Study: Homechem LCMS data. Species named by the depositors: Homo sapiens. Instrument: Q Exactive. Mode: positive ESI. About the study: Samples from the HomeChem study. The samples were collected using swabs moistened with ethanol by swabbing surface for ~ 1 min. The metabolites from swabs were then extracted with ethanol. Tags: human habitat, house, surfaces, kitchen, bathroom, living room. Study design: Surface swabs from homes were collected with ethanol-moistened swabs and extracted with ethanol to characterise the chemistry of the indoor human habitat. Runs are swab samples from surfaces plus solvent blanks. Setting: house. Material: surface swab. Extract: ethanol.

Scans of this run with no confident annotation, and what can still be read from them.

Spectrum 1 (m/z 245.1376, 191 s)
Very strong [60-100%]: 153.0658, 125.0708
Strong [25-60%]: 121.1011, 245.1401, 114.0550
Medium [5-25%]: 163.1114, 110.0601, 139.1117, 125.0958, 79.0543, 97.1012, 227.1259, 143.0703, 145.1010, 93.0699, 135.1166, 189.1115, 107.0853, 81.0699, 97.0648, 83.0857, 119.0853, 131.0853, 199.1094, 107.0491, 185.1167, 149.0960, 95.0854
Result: Ion formula probably C12H21O5+.

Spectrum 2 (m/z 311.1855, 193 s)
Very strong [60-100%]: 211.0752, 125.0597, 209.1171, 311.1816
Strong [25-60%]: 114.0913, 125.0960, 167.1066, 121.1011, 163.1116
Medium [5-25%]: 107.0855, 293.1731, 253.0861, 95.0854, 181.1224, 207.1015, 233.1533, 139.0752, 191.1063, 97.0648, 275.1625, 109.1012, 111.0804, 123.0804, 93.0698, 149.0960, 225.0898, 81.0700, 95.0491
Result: Likely calcium adduct ion: CaC11H31N2O5+.

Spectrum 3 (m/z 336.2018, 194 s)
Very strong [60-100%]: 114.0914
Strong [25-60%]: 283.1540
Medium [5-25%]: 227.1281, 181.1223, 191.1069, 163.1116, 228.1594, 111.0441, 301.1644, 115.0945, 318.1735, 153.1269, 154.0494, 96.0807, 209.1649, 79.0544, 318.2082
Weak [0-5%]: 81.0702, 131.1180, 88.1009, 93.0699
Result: The ion is C15H30NO7+. A better scan would help confirm this.
Annotated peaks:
301.1644 C15H25O6+ (loss of H2O + NH3)
283.1540 C15H23O5+ (loss of 2 H2O + NH3)
228.1594 C12H22NO3+
227.1281 C12H19O4+
191.1069 C12H15O2+
181.1223 C11H17O2+
163.1116 C11H15O+
154.0494 C7H8NO3+
153.1269 C10H17O+
111.0441 C6H7O2+
93.0699 C7H9+
81.0702 C6H9+
79.0544 C6H7+
